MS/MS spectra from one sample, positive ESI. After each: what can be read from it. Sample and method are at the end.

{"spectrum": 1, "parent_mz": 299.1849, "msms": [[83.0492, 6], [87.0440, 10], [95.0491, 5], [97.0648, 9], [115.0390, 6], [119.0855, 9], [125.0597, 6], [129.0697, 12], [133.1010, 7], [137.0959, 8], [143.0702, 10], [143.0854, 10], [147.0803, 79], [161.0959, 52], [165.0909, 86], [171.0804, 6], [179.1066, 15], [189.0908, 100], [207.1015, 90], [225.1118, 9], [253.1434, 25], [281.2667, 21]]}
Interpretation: Ion formula probably C16H27O5+. Confidence 0.53. RT 5.5 min.
Structure candidates for C16H26O5 [M+H]+, most likely first: CCOC(=O)CCC1CCCC(CCC(=O)OCC)C1=O 9% | CCOC(=O)CCCC=COC=CCCCC(=O)OCC (in silico) 3% | not listed 88%
Peak assignments: 83.0492 C5H7O+ | 87.0440 C4H7O2+ | 95.0491 C6H7O+ | 97.0648 C6H9O+ | 115.0390 C5H7O3+ | 119.0855 C9H11+ | 125.0597 C7H9O2+ | 129.0697 C10H9+ | 133.1010 C10H13+ | 137.0959 C9H13O+ | 143.0702 C7H11O3+ | 143.0854 C11H11+ | 147.0803 C10H11O+ | 161.0959 C11H13O+ | 165.0909 C10H13O2+ | 179.1066 C11H15O2+ | 225.1118 C12H17O4+ (C4H10O lost) | 253.1434 C14H21O4+ (C2H6O lost)

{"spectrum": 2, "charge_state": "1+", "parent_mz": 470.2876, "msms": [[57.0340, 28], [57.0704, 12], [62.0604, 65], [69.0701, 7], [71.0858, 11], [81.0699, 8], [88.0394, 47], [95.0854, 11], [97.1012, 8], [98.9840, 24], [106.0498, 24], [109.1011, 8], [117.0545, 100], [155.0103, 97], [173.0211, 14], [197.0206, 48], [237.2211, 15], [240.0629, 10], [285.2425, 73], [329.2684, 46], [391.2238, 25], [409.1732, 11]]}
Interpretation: Ion formula probably C21H45NO8P+. This ion alone may not settle the call. Confidence 0.81. RT 5.6 min.
Peak assignments: 57.0340 C3H5O+ | 57.0704 C4H9+ | 62.0604 C2H8NO+ | 69.0701 C5H9+ | 71.0858 C5H11+ | 81.0699 C6H9+ | 88.0394 C3H6NO2+ | 95.0854 C7H11+ | 97.1012 C7H13+ | 98.9840 H4O4P+ | 106.0498 C3H8NO3+ | 109.1011 C8H13+ | 117.0545 C5H9O3+ | 155.0103 C3H8O5P+ | 173.0211 C3H10O6P+ | 197.0206 C5H10O6P+ | 237.2211 C16H29O+ | 240.0629 C7H15NO6P+ | 285.2425 C17H33O3+ | 329.2684 C19H37O4+ | 391.2238 C19H36O6P+ (C2H9NO2 lost)

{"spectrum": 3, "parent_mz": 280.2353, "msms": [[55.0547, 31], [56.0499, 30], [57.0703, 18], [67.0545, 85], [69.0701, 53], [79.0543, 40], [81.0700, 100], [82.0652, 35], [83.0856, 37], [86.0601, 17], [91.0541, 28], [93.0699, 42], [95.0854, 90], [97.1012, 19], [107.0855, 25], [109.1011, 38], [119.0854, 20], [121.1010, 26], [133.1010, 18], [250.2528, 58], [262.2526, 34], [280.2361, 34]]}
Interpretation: Ion formula C18H31O2+; adduct and structure open. Likely class: Fatty Acyls. What was isolated is the M+1 isotope of that ion. Confidence 0.95. RT 5.6 min.

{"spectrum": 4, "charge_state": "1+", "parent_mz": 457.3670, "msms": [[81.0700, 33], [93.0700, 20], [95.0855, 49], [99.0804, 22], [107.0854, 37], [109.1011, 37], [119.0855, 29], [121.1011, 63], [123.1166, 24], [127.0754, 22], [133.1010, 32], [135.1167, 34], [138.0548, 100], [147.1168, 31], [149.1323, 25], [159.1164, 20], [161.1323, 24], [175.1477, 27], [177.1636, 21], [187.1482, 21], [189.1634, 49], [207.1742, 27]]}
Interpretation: Ion formula C30H49O3+; adduct and structure open. Confidence 0.99. RT 5.7 min.
Peak assignments: 81.0700 C6H9+ | 93.0700 C7H9+ | 95.0855 C7H11+ | 99.0804 C6H11O+ | 107.0854 C8H11+ | 109.1011 C8H13+ | 119.0855 C9H11+ | 123.1166 C9H15+ | 127.0754 C7H11O2+ | 133.1010 C10H13+ | 135.1167 C10H15+ | 147.1168 C11H15+ | 149.1323 C11H17+ | 159.1164 C12H15+ | 161.1323 C12H17+ | 175.1477 C13H19+ | 177.1636 C13H21+ | 187.1482 C14H19+ | 189.1634 C14H21+ | 207.1742 C14H23O+

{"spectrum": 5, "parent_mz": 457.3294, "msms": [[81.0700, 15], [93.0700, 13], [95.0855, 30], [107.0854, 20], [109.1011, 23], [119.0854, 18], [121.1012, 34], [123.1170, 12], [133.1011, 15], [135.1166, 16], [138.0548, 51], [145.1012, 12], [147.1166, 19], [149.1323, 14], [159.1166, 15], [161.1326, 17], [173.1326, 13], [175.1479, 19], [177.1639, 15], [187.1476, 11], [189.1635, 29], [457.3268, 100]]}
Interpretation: By mass alone: 173.1326 C13H17+, 161.1326 C12H17+, 159.1166 C12H15+, 149.1323 C11H17+, 147.1166 C11H15+, 145.1012 C11H13+, 138.0548 C7H8NO2+, 135.1166 C10H15+, 133.1011 C10H13+, 123.1170 C9H15+, 119.0854 C9H11+, 109.1011 C8H13+, 107.0854 C8H11+, 95.0855 C7H11+, 93.0700 C7H9+, 81.0700 C6H9+. RT 5.7 min.

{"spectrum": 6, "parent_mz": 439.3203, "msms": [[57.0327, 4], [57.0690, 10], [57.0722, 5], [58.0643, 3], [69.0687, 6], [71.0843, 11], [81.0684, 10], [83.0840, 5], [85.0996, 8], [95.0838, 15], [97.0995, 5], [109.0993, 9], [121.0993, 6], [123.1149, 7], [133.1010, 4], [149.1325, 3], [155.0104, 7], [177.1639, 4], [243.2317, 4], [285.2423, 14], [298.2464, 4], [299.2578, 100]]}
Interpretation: Ion formula C29H43O3+; adduct and structure open. This scan alone may not settle the call. Confidence 0.97. RT 5.7 min.
Peak assignments: 57.0690 C4H9+ | 177.1639 C13H21+ | 285.2423 C17H33O3+ | 299.2578 C18H35O3+

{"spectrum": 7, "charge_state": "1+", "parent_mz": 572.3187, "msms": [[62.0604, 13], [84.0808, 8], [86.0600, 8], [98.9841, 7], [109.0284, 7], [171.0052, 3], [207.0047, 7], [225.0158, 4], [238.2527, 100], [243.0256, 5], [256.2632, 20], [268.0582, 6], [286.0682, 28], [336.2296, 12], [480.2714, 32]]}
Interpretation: Ion formula probably C30H47NNaO8+. This ion alone may not settle the call. Confidence 0.61. RT 5.7 min.
Peak assignments: 62.0604 C2H8NO+ | 84.0808 C5H10N+ | 86.0600 C4H8NO+ | 109.0284 C6H5O2+ | 225.0158 C11H6NaO4+ | 238.2527 C16H32N+ | 243.0256 C11H8NaO5+ | 256.2632 C16H34NO+ | 268.0582 C13H11NNaO4+ | 286.0682 C13H13NNaO5+ | 336.2296 C21H31NNaO+ | 480.2714 C27H39NNaO5+ (C3H8O3 lost)

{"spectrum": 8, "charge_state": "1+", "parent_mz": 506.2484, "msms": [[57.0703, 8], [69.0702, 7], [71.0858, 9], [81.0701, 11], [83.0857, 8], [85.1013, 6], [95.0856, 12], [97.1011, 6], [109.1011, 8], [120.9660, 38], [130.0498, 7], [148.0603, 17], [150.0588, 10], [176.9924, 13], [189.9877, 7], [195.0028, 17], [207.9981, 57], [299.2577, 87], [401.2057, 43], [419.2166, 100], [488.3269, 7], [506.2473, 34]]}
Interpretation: A weak lead: LPS 15:0, C21H42NO9P, [M+Na]+. Confidence 0.66. RT 5.7 min.
Peak assignments: 57.0703 C4H9+ | 69.0702 C5H9+ | 71.0858 C5H11+ | 81.0701 C6H9+ | 83.0857 C6H11+ | 85.1013 C6H13+ | 95.0856 C7H11+ | 97.1011 C7H13+ | 109.1011 C8H13+ | 130.0498 C5H8NO3+ | 148.0603 C5H10NO4+ | 176.9924 C3H7NaO5P+ | 189.9877 C3H6NNaO5P+ | 195.0028 C3H9NaO6P+ | 207.9981 C3H8NNaO6P+ | 299.2577 C18H35O3+ | 401.2057 C18H35NaO6P+ | 419.2166 C18H37NaO7P+ (C3H5NO2 lost) | 506.2473 precursor

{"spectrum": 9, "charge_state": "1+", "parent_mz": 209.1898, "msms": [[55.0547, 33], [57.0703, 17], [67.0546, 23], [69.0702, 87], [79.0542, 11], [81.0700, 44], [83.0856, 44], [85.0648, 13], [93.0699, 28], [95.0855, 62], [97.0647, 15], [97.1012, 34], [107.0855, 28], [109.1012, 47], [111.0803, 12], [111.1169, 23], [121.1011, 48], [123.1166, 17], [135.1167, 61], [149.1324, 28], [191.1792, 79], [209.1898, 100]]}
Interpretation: Likely formula C14H26O2 ([M+H-H2O]+, ion C14H25O+). Likely class: Fatty Acyls. Confidence 0.89. RT 5.7 min.
Peak assignments: 55.0547 C4H7+ | 57.0703 C4H9+ | 67.0546 C5H7+ | 69.0702 C5H9+ | 79.0542 C6H7+ | 81.0700 C6H9+ | 83.0856 C6H11+ | 85.0648 C5H9O+ | 93.0699 C7H9+ | 95.0855 C7H11+ | 97.0647 C6H9O+ | 97.1012 C7H13+ | 107.0855 C8H11+ | 109.1012 C8H13+ | 111.0803 C7H11O+ (C7H14 lost) | 111.1169 C8H15+ (C6H10O lost) | 123.1166 C9H15+ (C5H10O lost) | 135.1167 C10H15+ (C4H10O lost) | 149.1324 C11H17+ (C3H8O lost) | 191.1792 C14H23+ (H2O lost) | 209.1898 precursor

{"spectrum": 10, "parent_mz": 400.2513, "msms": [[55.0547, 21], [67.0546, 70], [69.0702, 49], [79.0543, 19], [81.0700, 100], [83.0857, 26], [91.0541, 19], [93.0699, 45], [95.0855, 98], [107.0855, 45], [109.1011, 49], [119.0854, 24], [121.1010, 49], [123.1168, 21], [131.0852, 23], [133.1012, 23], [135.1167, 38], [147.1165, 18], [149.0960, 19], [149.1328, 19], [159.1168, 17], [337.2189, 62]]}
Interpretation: Likely formula C21H37NO4S ([M+H]+, ion C21H38NO4S+). Confidence 0.79. RT 5.7 min.
Peak assignments: 55.0547 C4H7+ | 67.0546 C5H7+ | 69.0702 C5H9+ | 79.0543 C6H7+ | 81.0700 C6H9+ | 83.0857 C6H11+ | 91.0541 C7H7+ | 93.0699 C7H9+ | 95.0855 C7H11+ | 107.0855 C8H11+ | 109.1011 C8H13+ | 119.0854 C9H11+ | 123.1168 C9H15+ | 131.0852 C10H11+ | 133.1012 C10H13+ | 135.1167 C10H15+ | 147.1165 C11H15+ | 149.0960 C10H13O+ | 149.1328 C11H17+ | 159.1168 C12H15+ | 337.2189 C20H33O2S+ (CH5NO2 lost)

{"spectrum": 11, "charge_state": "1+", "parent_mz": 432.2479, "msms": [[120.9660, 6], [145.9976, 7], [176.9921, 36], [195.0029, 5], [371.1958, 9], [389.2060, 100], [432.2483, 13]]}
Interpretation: Likely the lipid LPE O-14:1 (C19H40NO6P, [M+Na]+). Confidence 0.87. RT 5.8 min.
Peak assignments: 145.9976 C2H6NNaO3P+ | 176.9921 C3H7NaO5P+ | 195.0029 C3H9NaO6P+ | 371.1958 C17H33NaO5P+ (C2H7NO lost) | 389.2060 C17H35NaO6P+ (C2H5N lost) | 432.2483 precursor

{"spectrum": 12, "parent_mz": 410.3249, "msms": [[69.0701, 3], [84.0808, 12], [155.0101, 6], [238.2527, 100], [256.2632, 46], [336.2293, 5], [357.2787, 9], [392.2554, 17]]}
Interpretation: Ion formula probably C24H44NO4+. Confidence 0.63. RT 5.8 min.
Peak assignments: 238.2527 C16H32N+ | 256.2632 C16H34NO+ | 357.2787 C24H37O2+ (2 H2O + NH3 lost)

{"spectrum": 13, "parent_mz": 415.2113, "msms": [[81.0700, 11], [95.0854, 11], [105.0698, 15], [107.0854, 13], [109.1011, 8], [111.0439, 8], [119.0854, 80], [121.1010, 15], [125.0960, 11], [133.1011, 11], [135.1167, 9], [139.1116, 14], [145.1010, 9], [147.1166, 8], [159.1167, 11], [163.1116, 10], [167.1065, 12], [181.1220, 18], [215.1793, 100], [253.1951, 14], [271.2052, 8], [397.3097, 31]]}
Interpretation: Ion formula probably C24H31O6+. Confidence 0.80. RT 5.8 min.
Peak assignments: 81.0700 C6H9+ | 95.0854 C7H11+ | 105.0698 C8H9+ | 107.0854 C8H11+ | 109.1011 C8H13+ | 111.0439 C6H7O2+ | 119.0854 C9H11+ | 125.0960 C8H13O+ | 133.1011 C10H13+ | 135.1167 C10H15+ | 139.1116 C9H15O+ | 145.1010 C11H13+ | 147.1166 C11H15+ | 159.1167 C12H15+ | 163.1116 C11H15O+ | 167.1065 C10H15O2+ | 181.1220 C11H17O2+ | 215.1793 C16H23+ | 253.1951 C19H25+ | 271.2052 C19H27O+

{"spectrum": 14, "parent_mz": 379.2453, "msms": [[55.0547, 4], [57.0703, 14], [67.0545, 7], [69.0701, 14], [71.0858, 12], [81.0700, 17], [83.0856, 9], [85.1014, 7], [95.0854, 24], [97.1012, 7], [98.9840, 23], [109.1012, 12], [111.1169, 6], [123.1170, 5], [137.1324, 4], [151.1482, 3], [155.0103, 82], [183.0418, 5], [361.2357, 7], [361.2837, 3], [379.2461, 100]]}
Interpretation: Ion formula probably C20H36NaO5+. This scan alone may not settle the call. Confidence 0.82. RT 5.8 min.
Peak assignments: 55.0547 C4H7+ | 57.0703 C4H9+ | 67.0545 C5H7+ | 69.0701 C5H9+ | 71.0858 C5H11+ | 81.0700 C6H9+ | 83.0856 C6H11+ | 85.1014 C6H13+ | 95.0854 C7H11+ | 97.1012 C7H13+ | 109.1012 C8H13+ | 111.1169 C8H15+ | 123.1170 C9H15+ | 137.1324 C10H17+ | 361.2357 C20H34NaO4+ (H2O lost) | 379.2461 precursor

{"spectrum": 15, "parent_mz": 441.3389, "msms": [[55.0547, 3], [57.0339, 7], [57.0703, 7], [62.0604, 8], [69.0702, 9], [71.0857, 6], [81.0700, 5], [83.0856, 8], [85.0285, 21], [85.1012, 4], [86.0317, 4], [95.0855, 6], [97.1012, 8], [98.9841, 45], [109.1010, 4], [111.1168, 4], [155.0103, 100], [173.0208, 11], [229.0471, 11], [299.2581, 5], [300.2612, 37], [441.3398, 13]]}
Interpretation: By mass alone: 97.1012 C7H13+, 95.0855 C7H11+, 85.0285 C4H5O2+, 83.0856 C6H11+, 71.0857 C5H11+, 69.0702 C5H9+, 62.0604 C2H8NO+, 57.0703 C4H9+, 57.0339 C3H5O+. RT 5.9 min.

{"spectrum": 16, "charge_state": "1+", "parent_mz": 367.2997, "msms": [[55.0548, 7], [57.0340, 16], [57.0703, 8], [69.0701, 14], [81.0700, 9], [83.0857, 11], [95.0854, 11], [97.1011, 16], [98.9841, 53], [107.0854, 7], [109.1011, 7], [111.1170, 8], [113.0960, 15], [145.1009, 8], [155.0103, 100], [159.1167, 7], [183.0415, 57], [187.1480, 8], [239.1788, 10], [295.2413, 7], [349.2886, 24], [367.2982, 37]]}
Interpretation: Ion formula C26H39O+; adduct and structure open. This scan alone may not settle the call. Some main peaks are unassigned, so the spectrum may be mixed. RT 5.9 min.

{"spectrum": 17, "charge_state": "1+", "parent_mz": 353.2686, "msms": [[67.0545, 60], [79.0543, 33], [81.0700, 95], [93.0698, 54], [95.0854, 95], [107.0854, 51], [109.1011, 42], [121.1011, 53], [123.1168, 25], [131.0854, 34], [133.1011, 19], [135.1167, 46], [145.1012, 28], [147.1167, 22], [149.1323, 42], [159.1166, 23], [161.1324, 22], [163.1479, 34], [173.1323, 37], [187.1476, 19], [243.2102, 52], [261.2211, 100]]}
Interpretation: A weak lead: MG 18:3, C21H36O4, [M+H]+. Confidence 0.57. RT 5.9 min.
Peak assignments: 67.0545 C5H7+ | 79.0543 C6H7+ | 81.0700 C6H9+ | 93.0698 C7H9+ | 95.0854 C7H11+ | 107.0854 C8H11+ | 109.1011 C8H13+ | 123.1168 C9H15+ | 131.0854 C10H11+ | 133.1011 C10H13+ | 135.1167 C10H15+ | 145.1012 C11H13+ | 147.1167 C11H15+ | 149.1323 C11H17+ | 159.1166 C12H15+ | 161.1324 C12H17+ | 163.1479 C12H19+ | 173.1323 C13H17+ | 187.1476 C14H19+ | 243.2102 C18H27+ | 261.2211 C18H29O+ (C3H8O3 lost)

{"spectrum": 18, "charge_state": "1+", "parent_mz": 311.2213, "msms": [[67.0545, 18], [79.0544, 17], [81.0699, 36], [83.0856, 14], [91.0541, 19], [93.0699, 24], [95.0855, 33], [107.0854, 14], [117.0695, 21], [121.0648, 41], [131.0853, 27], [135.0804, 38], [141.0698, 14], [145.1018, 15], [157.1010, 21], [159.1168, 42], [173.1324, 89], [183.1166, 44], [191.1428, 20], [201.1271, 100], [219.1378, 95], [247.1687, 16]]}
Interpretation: Ion formula C18H31O4+; adduct and structure open. Confidence 0.92. RT 5.9 min.
Peak assignments: 67.0545 C5H7+ | 79.0544 C6H7+ | 81.0699 C6H9+ | 83.0856 C6H11+ | 91.0541 C7H7+ | 93.0699 C7H9+ | 95.0855 C7H11+ | 107.0854 C8H11+ | 117.0695 C9H9+ | 121.0648 C8H9O+ | 131.0853 C10H11+ | 135.0804 C9H11O+ | 141.0698 C11H9+ | 145.1018 C11H13+ | 157.1010 C12H13+ | 159.1168 C12H15+ | 191.1428 C13H19O+ | 247.1687 C16H23O2+ (C2H8O2 lost)

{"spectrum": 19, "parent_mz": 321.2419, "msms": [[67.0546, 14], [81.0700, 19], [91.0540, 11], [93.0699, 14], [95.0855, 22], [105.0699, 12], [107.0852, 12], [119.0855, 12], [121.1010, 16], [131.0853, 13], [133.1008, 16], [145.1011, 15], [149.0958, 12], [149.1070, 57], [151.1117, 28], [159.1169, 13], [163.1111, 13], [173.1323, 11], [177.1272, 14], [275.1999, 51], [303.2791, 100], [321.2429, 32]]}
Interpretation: Ion formula probably C20H33O3+. Confidence 0.80. RT 5.9 min.
Peak assignments: 67.0546 C5H7+ | 81.0700 C6H9+ | 91.0540 C7H7+ | 93.0699 C7H9+ | 95.0855 C7H11+ | 105.0699 C8H9+ | 107.0852 C8H11+ | 119.0855 C9H11+ | 131.0853 C10H11+ | 133.1008 C10H13+ | 145.1011 C11H13+ | 149.0958 C10H13O+ | 151.1117 C10H15O+ | 159.1169 C12H15+ | 163.1111 C11H15O+ | 173.1323 C13H17+ | 177.1272 C12H17O+ | 275.1999 C18H27O2+ (C2H6O lost) | 321.2429 precursor

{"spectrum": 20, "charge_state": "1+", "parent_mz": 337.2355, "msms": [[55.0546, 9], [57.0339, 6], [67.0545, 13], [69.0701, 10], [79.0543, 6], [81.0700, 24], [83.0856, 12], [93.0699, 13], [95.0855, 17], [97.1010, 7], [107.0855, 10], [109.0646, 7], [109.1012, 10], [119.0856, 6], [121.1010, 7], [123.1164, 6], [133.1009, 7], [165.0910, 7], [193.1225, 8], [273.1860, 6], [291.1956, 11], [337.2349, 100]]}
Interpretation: By mass alone: 165.0910 C10H13O2+, 133.1009 C10H13+, 123.1164 C9H15+, 119.0856 C9H11+, 109.1012 C8H13+, 109.0646 C7H9O+, 107.0855 C8H11+, 97.1010 C7H13+, 95.0855 C7H11+, 93.0699 C7H9+, 83.0856 C6H11+, 81.0700 C6H9+, 79.0543 C6H7+, 69.0701 C5H9+, 67.0545 C5H7+, 57.0339 C3H5O+, 55.0546 C4H7+. RT 5.9 min.

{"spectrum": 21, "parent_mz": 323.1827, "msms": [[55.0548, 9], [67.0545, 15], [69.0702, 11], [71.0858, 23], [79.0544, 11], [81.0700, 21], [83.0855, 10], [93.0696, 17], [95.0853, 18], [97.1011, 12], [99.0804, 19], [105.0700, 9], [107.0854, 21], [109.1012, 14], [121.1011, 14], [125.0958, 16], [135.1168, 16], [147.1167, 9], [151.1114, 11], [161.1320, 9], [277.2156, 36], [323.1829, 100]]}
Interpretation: Ion formula probably C16H28NaO5+. This ion alone may not settle the call. Confidence 0.84. RT 5.9 min.
Peak assignments: 55.0548 C4H7+ | 67.0545 C5H7+ | 69.0702 C5H9+ | 71.0858 C5H11+ | 79.0544 C6H7+ | 81.0700 C6H9+ | 83.0855 C6H11+ | 93.0696 C7H9+ | 95.0853 C7H11+ | 97.1011 C7H13+ | 99.0804 C6H11O+ | 105.0700 C8H9+ | 107.0854 C8H11+ | 109.1012 C8H13+ | 125.0958 C8H13O+ | 135.1168 C10H15+ | 147.1167 C11H15+ | 151.1114 C10H15O+ | 161.1320 C12H17+ | 323.1829 precursor

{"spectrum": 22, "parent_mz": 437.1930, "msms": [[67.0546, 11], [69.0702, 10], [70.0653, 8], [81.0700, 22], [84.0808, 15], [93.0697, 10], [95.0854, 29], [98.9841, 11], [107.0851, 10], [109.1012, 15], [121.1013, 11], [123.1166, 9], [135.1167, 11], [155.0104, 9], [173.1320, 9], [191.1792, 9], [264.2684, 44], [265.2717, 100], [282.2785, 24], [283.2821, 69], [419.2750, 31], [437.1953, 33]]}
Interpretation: By mass alone: 173.1320 C13H17+, 135.1167 C10H15+, 123.1166 C9H15+, 109.1012 C8H13+, 107.0851 C8H11+, 95.0854 C7H11+, 93.0697 C7H9+, 84.0808 C5H10N+, 81.0700 C6H9+, 70.0653 C4H8N+, 69.0702 C5H9+, 67.0546 C5H7+. RT 6.0 min.

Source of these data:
Source given for the study: environmental samples
Mass spectrometer: Q Exactive
Run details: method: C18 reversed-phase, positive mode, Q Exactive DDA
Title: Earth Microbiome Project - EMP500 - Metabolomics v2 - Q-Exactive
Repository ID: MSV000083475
